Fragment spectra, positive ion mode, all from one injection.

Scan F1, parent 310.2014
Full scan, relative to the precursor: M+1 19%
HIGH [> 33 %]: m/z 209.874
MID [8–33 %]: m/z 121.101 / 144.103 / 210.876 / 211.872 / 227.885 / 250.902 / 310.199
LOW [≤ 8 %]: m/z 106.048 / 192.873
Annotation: Ion formula probably C17H28NO4+. Much of the strong signal is not assigned to this ion. Retention 343 s. CE 15.

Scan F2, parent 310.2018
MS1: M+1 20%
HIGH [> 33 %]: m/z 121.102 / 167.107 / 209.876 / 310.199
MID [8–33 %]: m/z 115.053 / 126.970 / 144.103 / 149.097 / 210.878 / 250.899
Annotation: Ion formula probably C17H28NO4+. Retention 359 s. CE 15.
Peak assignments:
- 115.053: C9H7+
- 121.102: C9H13+
- 144.103: C7H14NO2+
- 149.097: C10H13O+
- 167.107: C10H15O2+
- 310.199: C17H28NO4+ precursor

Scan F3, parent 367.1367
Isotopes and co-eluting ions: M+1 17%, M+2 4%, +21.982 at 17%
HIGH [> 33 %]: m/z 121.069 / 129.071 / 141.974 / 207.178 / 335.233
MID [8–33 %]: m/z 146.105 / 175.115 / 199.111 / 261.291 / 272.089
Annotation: Small ions: 129.071 C10H9+. Retention 402 s. CE 15.

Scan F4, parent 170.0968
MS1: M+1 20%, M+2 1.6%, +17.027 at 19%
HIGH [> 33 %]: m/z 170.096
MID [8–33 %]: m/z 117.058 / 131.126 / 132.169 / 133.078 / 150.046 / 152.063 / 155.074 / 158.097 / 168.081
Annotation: Ion formula probably C12H12N+. Retention 561 s. CE 15.

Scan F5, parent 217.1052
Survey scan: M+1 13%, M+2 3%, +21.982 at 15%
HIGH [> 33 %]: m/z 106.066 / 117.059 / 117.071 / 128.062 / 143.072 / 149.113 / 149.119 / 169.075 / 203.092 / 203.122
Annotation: Small ions: 117.071 C9H9+, 106.066 C7H8N+. Retention 568 s. CE 15.

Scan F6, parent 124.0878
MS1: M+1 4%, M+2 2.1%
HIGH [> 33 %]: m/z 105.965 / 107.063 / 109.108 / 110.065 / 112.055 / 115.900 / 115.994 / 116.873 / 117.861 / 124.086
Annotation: Ion formula probably C6H10N3+. A better scan would help confirm this. Much of the strong signal is not assigned to this ion. Retention 570 s. CE 15.

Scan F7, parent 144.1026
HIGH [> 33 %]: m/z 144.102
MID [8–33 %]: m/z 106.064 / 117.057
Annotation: The ion is C7H14NO2+. A better scan would help confirm this. The spectrum may be mixed. Retention 580 s. CE 15.

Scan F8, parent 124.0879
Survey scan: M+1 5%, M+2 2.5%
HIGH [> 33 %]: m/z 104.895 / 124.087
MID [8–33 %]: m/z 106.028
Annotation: Ion formula probably C6H10N3+. A better scan would help confirm this. Retention 586 s. CE 15.

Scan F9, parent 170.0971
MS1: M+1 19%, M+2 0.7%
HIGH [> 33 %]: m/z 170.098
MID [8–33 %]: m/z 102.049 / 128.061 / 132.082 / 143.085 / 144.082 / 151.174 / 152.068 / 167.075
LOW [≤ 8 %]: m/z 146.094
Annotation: The ion is C12H12N+. A better scan would help confirm this. Retention 591 s. CE 15.

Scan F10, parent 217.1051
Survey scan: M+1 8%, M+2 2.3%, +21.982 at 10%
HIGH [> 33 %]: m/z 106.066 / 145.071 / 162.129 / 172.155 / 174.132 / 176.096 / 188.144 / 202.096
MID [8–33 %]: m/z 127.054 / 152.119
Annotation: Small ions: 127.054 C10H7+. Retention 600 s. CE 15.

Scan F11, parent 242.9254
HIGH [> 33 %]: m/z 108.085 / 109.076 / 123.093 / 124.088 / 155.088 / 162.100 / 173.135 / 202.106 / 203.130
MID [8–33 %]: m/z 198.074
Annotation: Not annotated. The spectrum may be mixed. Retention 604 s. CE 15.

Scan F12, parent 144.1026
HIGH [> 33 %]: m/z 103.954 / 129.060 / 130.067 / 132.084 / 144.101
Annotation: Ion formula probably C7H14NO2+. The spectrum may be mixed. Retention 611 s. CE 15.

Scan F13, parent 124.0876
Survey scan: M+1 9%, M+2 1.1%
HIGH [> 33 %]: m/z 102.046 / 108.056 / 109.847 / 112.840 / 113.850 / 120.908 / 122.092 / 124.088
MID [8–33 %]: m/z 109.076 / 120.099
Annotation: The ion is C6H10N3+. A better scan would help confirm this. Much of the strong signal is not assigned to this ion. Retention 619 s. CE 15.

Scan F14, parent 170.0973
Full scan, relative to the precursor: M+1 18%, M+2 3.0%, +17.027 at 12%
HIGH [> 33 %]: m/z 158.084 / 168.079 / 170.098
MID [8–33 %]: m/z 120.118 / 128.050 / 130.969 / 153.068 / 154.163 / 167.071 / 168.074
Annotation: The ion is C12H12N+. A better scan would help confirm this. Much of the strong signal is not assigned to this ion. Retention 627 s. CE 15.

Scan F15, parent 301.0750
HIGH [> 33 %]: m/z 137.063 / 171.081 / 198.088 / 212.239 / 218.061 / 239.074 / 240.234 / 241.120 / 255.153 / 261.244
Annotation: The ion is C18H15NaOP+. This ion alone may not settle the call. Much of the strong signal is not assigned to this ion. The spectrum may be mixed. Retention 629 s. CE 15.

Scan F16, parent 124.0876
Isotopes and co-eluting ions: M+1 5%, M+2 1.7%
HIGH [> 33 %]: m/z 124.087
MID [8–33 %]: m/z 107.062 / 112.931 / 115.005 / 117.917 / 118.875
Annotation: The ion is C6H10N3+. A better scan would help confirm this. Retention 634 s. CE 15.

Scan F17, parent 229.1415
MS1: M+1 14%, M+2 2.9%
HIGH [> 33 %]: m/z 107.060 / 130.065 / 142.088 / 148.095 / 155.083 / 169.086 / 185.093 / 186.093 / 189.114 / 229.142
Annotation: Unknown. Retention 640 s. CE 15.

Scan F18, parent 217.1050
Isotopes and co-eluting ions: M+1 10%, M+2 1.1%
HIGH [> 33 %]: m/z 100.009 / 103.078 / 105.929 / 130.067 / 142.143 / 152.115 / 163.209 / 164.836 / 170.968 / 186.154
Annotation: Not annotated. Retention 662 s. CE 15.

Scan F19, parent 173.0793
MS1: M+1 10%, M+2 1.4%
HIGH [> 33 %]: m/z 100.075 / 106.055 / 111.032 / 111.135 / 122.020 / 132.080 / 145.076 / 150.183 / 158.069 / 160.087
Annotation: Unknown. Retention 675 s. CE 15.

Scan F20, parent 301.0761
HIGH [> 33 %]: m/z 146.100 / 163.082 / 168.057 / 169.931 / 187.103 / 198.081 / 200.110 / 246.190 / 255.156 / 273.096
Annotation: Ion formula probably C18H15NaOP+. This ion alone may not settle the call. Much of the strong signal is not assigned to this ion. The spectrum may be mixed. Retention 677 s. CE 15.

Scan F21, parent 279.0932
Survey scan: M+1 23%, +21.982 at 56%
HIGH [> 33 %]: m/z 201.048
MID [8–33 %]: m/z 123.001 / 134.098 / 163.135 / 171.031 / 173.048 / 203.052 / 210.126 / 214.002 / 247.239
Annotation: Likely Triphenylphosphine oxide, O=P(c1ccccc1)(c1ccccc1)c1ccccc1 (C18H15OP, [M+H]+). Likely class: Benzene and substituted derivatives. Retention 689 s. CE 15.
Peak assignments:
- 201.048: C12H10OP+ (piece *P(=O)(c1ccccc1)c1ccccc1)
Structure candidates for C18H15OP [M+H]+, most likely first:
- Triphenylphosphine oxide, O=P(c1ccccc1)(c1ccccc1)c1ccccc1, p=84%
- other, p=16%

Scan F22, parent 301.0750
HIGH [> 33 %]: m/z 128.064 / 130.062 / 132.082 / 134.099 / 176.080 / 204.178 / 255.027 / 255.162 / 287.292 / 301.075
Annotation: The ion is C18H15NaOP+. This ion alone may not settle the call. Much of the strong signal is not assigned to this ion. The spectrum may be mixed. Retention 692 s. CE 15.

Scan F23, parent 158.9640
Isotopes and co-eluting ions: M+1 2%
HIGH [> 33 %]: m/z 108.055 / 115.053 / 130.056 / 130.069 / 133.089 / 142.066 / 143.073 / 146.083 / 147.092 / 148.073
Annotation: Not annotated. Retention 702 s. CE 15.

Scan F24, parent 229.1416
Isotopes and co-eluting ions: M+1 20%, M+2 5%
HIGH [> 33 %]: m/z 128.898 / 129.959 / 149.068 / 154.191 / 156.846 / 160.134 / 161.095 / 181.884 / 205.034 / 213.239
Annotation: Ion formula probably C12H21O4+. The call may need more than this one scan. Much of the strong signal is not assigned to this ion. Retention 703 s. CE 15.

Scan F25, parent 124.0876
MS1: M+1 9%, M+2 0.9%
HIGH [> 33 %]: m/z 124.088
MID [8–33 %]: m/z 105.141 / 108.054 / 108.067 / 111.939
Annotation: The ion is C6H10N3+. A better scan would help confirm this. Retention 715 s. CE 15.

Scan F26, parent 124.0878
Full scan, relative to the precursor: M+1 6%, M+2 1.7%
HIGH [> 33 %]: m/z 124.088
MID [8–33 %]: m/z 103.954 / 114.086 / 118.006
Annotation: Ion formula probably C6H10N3+. A better scan would help confirm this. Retention 731 s. CE 15.

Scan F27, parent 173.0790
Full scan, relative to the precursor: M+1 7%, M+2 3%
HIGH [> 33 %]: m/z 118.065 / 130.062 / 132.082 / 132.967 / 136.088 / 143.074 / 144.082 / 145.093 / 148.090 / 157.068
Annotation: Not annotated. Retention 732 s. CE 15.

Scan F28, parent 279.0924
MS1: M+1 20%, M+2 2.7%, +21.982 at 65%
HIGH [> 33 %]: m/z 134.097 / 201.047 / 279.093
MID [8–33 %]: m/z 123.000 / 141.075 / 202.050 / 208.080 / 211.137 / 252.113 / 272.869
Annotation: [M+H]+ of C18H15OP; best candidate, uncertain: Triphenylphosphine oxide, O=P(c1ccccc1)(c1ccccc1)c1ccccc1. Likely class: Benzene and substituted derivatives. Retention 745 s. CE 15.
Peak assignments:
- 123.000: C6H4OP+
- 201.047: C12H10OP+ (loss of C6H6)
- 279.093: C18H16OP+ precursor
Structure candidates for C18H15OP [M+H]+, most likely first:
- Triphenylphosphine oxide, O=P(c1ccccc1)(c1ccccc1)c1ccccc1, p=61%
- other, p=39%

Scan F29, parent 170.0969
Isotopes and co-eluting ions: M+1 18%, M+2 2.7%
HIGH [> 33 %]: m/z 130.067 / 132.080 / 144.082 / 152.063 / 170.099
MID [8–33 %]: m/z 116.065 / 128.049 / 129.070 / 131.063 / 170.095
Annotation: Ion formula probably C12H12N+. A better scan would help confirm this. Retention 748 s. CE 15.
Peak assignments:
- 128.049: C9H6N+ (loss of C3H6)
- 129.070: C10H9+ (loss of C2H3N)
- 132.080: C9H10N+ (loss of C3H2)
- 144.082: C10H10N+ (loss of C2H2)
- 170.095: C12H12N+ precursor

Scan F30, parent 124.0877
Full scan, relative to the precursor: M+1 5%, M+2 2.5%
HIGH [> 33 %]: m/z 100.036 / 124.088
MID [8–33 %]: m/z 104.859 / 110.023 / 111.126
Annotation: The ion is C6H10N3+. A better scan would help confirm this. Retention 762 s. CE 15.

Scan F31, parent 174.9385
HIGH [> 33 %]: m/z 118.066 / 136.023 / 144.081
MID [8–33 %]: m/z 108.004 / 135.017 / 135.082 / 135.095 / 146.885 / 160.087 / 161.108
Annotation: No annotation. The spectrum may be mixed. Retention 765 s. CE 15.

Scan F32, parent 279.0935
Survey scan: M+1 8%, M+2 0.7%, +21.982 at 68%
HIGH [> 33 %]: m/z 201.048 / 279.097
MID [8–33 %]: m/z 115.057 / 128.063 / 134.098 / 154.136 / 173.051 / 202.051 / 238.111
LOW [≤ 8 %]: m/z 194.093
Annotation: [M+H]+ of C18H15OP; best candidate, uncertain: Triphenylphosphine oxide, O=P(c1ccccc1)(c1ccccc1)c1ccccc1. Likely class: Benzene and substituted derivatives. Retention 778 s. CE 15.
Peak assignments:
- 201.048: C12H10OP+ (loss of C6H6)
- 279.097: C18H16OP+ precursor
Structure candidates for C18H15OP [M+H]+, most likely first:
- Triphenylphosphine oxide, O=P(c1ccccc1)(c1ccccc1)c1ccccc1, p=61%
- other, p=39%

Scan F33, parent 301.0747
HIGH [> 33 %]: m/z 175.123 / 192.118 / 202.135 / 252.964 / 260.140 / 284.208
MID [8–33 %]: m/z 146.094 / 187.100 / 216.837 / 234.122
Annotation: The ion is C18H15NaOP+. This ion alone may not settle the call. Much of the strong signal is not assigned to this ion. The spectrum may be mixed. Retention 786 s. CE 15.

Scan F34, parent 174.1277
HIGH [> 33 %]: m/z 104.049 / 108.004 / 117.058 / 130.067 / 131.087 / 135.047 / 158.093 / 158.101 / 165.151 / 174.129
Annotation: Ion formula probably C12H16N+. Much of the strong signal is not assigned to this ion. The spectrum may be mixed. Retention 789 s. CE 15.

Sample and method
Instrument: Waters SYNAPT G2-S
